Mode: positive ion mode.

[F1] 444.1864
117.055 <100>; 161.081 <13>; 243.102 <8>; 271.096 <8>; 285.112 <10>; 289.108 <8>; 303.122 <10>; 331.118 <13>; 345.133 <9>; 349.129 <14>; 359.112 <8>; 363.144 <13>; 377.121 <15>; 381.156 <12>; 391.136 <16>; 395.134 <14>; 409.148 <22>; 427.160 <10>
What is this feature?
By mass alone: 161.081 C7H13O4+, 117.055 C5H9O3+. Formula: undetermined. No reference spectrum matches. Eluted at 5.3 min.

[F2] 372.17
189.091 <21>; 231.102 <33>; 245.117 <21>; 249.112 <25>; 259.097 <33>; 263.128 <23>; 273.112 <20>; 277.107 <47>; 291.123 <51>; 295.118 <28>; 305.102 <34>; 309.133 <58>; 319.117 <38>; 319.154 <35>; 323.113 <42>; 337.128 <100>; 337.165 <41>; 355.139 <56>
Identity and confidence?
Likely calcium adduct ion: CaC16H30NO6+. Eluted at 5.2 min.

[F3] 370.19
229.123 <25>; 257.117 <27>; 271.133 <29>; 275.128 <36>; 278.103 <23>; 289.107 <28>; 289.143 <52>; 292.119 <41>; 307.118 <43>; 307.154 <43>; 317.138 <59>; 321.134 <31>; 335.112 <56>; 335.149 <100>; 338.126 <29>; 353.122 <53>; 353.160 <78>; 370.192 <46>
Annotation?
Formula: undetermined. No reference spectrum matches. Eluted at 5.3 min.

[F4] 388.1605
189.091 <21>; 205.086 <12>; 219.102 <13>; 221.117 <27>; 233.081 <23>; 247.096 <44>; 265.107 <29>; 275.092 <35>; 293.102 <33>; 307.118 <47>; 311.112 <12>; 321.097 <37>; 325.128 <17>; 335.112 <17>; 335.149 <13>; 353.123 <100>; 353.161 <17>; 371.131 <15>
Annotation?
Formula: undetermined. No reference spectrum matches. Eluted at 5.1 min.

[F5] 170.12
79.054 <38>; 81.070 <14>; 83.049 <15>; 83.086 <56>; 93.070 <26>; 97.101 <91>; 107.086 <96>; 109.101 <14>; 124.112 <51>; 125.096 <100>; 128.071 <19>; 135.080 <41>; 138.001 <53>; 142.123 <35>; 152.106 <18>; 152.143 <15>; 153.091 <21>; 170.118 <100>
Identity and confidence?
Formula: undetermined. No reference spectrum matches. Eluted at 5.6 min.

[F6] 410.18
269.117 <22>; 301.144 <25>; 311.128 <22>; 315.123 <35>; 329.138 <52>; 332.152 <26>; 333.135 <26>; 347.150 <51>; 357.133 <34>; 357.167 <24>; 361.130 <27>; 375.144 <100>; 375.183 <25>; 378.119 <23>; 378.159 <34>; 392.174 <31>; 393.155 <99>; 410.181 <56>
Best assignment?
Formula: undetermined. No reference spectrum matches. Eluted at 5.4 min.

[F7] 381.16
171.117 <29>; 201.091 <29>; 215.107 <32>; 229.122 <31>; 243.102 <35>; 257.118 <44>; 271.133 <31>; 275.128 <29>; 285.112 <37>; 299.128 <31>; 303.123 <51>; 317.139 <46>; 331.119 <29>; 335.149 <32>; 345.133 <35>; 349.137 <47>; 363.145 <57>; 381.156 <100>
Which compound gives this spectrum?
Likely calcium adduct ion: CaC15H32NO5Cl+. Eluted at 5.5 min.

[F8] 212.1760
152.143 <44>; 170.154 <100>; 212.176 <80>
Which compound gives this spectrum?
By mass alone: 170.154 C10H20NO+, 152.143 C10H18N+. Formula: undetermined. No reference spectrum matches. Eluted at 5.5 min.

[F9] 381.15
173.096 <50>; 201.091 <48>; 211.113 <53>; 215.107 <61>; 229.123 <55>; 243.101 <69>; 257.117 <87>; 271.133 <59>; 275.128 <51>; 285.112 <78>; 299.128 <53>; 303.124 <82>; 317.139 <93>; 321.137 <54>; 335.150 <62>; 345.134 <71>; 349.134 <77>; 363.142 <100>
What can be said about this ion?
Likely calcium adduct ion: CaC14H31NO6S+. Eluted at 5.4 min.

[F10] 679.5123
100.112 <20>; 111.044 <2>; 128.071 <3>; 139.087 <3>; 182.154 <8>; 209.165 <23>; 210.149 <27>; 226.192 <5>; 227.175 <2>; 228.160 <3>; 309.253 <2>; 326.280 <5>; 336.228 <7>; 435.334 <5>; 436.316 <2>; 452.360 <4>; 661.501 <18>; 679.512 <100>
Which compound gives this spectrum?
By mass alone: 139.087 C7H11N2O+, 128.071 C6H10NO2+, 111.044 C6H7O2+, 100.112 C6H14N+. Formula: undetermined. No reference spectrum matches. Eluted at 5.4 min.

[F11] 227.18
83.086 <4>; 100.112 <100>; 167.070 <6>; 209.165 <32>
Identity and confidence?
Formula: undetermined. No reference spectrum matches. Eluted at 5.2 min.

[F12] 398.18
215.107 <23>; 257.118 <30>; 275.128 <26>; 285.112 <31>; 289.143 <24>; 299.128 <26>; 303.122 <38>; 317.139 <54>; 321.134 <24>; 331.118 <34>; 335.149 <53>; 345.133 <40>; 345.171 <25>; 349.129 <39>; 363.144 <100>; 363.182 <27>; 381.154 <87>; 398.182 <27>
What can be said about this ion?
Formula: undetermined. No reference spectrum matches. Eluted at 5.5 min.

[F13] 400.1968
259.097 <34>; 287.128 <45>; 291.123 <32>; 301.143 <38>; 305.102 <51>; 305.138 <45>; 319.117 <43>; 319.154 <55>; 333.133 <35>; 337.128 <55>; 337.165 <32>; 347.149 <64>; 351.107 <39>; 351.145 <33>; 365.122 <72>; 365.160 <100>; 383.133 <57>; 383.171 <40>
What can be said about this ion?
Formula: undetermined. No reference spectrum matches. Eluted at 5.2 min.

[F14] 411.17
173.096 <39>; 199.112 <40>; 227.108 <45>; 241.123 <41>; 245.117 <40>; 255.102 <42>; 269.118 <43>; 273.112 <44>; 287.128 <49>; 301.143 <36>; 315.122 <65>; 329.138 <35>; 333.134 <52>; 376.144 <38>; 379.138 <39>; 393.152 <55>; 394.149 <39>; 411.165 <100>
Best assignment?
Likely calcium adduct ion: CaC16H34NO6Cl+. Eluted at 5.7 min.

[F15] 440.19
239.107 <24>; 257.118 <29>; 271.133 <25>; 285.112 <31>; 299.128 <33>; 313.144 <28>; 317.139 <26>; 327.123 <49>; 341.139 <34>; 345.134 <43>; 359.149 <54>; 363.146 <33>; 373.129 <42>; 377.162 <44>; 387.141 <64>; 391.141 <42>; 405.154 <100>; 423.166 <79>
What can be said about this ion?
Formula: undetermined. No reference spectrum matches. Eluted at 5.4 min.

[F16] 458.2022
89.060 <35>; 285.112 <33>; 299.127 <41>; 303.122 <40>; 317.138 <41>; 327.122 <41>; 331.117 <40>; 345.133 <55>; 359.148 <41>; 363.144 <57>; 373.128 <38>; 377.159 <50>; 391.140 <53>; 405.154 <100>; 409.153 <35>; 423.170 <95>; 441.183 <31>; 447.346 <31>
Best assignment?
By mass alone: 89.060 C4H9O2+. Formula: undetermined. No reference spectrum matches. Eluted at 5.4 min.

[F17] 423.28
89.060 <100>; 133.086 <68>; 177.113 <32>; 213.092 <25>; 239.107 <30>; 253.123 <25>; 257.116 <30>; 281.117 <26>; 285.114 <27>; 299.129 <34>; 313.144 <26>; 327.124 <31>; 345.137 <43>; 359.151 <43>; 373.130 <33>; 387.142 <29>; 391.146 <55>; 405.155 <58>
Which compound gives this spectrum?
By mass alone: 133.086 C6H13O3+, 89.060 C4H9O2+. Formula: undetermined. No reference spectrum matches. Eluted at 5.2 min.

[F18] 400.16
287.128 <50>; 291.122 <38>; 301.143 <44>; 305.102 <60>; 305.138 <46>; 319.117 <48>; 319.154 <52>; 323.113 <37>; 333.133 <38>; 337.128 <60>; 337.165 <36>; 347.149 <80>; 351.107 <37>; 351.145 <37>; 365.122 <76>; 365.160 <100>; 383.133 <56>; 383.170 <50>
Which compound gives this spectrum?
Formula: undetermined. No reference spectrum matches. Eluted at 5.2 min.

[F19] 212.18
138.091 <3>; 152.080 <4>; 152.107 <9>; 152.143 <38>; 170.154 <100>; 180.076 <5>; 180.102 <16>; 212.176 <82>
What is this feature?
Formula: undetermined. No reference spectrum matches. Eluted at 5.2 min.

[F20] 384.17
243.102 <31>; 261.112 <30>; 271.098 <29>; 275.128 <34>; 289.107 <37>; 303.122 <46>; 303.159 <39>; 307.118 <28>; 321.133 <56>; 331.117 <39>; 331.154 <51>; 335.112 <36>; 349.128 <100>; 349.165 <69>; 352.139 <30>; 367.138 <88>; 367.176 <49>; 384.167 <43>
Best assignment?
Reads as metal adduct ion. Eluted at 5.3 min.

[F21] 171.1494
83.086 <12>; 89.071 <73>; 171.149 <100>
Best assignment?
By mass alone: 89.071 C3H9N2O+, 83.086 C6H11+. Formula: undetermined. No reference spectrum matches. Eluted at 5.5 min.

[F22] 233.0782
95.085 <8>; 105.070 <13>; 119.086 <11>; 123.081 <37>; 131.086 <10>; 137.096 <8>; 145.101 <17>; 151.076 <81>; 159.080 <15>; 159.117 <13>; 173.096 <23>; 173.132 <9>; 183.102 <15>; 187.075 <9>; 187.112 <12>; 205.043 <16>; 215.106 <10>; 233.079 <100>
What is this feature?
By mass alone: 151.076 C9H11O2+, 137.096 C9H13O+, 131.086 C10H11+, 123.081 C8H11O+, 119.086 C9H11+, 105.070 C8H9+, 95.085 C7H11+. Formula: undetermined. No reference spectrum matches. Eluted at 5.7 min.

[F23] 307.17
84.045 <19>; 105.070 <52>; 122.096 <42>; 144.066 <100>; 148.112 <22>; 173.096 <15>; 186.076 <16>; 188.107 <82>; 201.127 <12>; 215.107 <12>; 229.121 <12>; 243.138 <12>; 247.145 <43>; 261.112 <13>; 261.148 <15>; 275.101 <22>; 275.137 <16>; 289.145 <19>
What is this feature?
By mass alone: 148.112 C10H14N+, 144.066 C6H10NO3+, 122.096 C8H12N+, 105.070 C8H9+, 84.045 C4H6NO+. Formula: undetermined. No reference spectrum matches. Eluted at 5.6 min.

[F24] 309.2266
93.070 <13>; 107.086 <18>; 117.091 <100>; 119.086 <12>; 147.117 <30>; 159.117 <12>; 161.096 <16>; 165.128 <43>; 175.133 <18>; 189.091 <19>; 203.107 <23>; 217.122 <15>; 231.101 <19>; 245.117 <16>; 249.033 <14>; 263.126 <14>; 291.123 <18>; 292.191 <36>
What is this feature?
By mass alone: 165.128 C11H17O+, 147.117 C11H15+, 119.086 C9H11+, 117.091 C6H13O2+, 107.086 C8H11+, 93.070 C7H9+. Formula: undetermined. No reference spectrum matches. Eluted at 5.4 min.

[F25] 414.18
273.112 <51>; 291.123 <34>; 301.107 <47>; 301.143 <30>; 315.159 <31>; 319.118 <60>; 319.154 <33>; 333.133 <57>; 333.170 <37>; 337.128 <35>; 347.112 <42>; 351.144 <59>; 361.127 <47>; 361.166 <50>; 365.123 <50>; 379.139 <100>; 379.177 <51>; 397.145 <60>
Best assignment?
Reads as metal adduct ion. Eluted at 5.5 min.

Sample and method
Source given for the study: environmental samples
Acquired on: Q Exactive
Study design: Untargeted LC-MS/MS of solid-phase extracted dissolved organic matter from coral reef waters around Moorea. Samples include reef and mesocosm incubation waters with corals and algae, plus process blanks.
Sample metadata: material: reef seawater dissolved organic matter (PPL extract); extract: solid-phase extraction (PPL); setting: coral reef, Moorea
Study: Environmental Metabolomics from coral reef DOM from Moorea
